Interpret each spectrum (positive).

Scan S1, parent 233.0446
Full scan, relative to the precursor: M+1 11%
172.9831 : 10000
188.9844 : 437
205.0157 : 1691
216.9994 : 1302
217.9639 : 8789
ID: Likely inorganic or metal-containing ion. (p = 0.65). Elutes at 5142 s. Energy setting: 35.

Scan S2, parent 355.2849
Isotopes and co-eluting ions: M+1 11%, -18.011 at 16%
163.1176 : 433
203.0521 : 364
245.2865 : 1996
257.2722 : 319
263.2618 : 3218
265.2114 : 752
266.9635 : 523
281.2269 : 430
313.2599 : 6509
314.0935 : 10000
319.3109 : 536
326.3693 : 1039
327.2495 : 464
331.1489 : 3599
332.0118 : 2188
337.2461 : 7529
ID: Best ion formula, uncertain: C21H39O4+. A better scan would help confirm this. Some main peaks are unassigned, so the spectrum may be mixed. Elutes at 5133 s. Energy setting: 35.

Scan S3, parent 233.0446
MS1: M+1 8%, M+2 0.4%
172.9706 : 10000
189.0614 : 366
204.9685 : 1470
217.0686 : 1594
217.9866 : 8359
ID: Likely inorganic or metal-containing ion. (p = 0.65). Elutes at 5145 s. Energy setting: 35.

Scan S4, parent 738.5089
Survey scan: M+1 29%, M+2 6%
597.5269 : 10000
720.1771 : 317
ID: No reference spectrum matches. Formula candidates: C41H73NO8P+ (69% of fragment height). Elutes at 5110 s. Energy setting: 35.

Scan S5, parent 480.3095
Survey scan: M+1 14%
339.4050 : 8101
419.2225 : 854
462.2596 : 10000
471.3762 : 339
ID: Best ion formula, uncertain: C23H47NO7P+. A better scan would help confirm this. Some main peaks are unassigned, so the spectrum may be mixed. Elutes at 5124 s. Energy setting: 35.

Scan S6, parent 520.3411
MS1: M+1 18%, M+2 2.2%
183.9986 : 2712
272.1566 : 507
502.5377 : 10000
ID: Best ion formula, uncertain: C26H51NO7P+. A better scan would help confirm this. Some main peaks are unassigned, so the spectrum may be mixed. Elutes at 5068 s. Energy setting: 35.

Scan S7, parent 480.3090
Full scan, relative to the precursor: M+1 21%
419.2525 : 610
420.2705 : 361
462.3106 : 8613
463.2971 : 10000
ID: Best ion formula, uncertain: C23H47NO7P+. A better scan would help confirm this. Some main peaks are unassigned, so the spectrum may be mixed. Elutes at 5136 s. Energy setting: 35.

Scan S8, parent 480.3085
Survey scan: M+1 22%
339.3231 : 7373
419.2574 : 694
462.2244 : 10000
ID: Best ion formula, uncertain: C23H47NO7P+. A better scan would help confirm this. Some main peaks are unassigned, so the spectrum may be mixed. Elutes at 5148 s. Energy setting: 35.

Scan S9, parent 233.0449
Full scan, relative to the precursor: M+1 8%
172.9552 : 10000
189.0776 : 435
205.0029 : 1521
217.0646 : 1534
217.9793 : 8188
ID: Likely inorganic or metal-containing ion. A better scan would help confirm this. (p = 0.78). Elutes at 5141 s. Energy setting: 35.

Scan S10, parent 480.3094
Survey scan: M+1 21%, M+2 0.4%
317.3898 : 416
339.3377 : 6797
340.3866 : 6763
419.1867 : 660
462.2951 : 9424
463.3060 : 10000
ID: Best ion formula, uncertain: C23H47NO7P+. A better scan would help confirm this. Elutes at 5138 s. Energy setting: 35.

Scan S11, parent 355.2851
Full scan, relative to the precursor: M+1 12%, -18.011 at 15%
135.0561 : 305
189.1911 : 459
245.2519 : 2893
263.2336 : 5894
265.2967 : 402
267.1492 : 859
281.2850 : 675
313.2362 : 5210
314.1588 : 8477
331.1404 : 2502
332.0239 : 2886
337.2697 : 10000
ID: Best ion formula, uncertain: C21H39O4+. A better scan would help confirm this. Some main peaks are unassigned, so the spectrum may be mixed. Elutes at 5138 s. Energy setting: 35.

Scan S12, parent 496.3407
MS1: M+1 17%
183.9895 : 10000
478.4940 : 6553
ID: Best ion formula, uncertain: C24H51NO7P+. A better scan would help confirm this. Elutes at 5156 s. Energy setting: 35.

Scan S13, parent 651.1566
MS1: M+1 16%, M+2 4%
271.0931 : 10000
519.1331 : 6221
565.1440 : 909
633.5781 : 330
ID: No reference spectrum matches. Formula candidates: C21H37N2O17P2+ (79% of fragment height). Elutes at 5076 s. Energy setting: 35.

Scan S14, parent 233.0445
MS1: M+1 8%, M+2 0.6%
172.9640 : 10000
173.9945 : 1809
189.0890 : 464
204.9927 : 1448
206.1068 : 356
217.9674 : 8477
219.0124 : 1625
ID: Likely inorganic or metal-containing ion. A better scan would help confirm this. (p = 0.78). Elutes at 5150 s. Energy setting: 35.

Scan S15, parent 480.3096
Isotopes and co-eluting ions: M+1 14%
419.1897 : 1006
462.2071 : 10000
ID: Best ion formula, uncertain: C23H47NO7P+. A better scan would help confirm this. Some main peaks are unassigned, so the spectrum may be mixed. Elutes at 5127 s. Energy setting: 35.

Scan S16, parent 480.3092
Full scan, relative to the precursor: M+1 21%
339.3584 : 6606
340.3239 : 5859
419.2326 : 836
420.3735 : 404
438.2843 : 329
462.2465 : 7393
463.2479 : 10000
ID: Best ion formula, uncertain: C23H47NO7P+. A better scan would help confirm this. Some main peaks are unassigned, so the spectrum may be mixed. Elutes at 5140 s. Energy setting: 35.

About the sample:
Listed for the study as a whole: Petroselinum crispum, blank sample
Instrument: LTQ-FT (Thermo Fisher Scientific)
This injection: organism: Petroselinum crispum; tissue: shoot; cultivar: Paramount
Dataset: LC-MS analysis of parsley
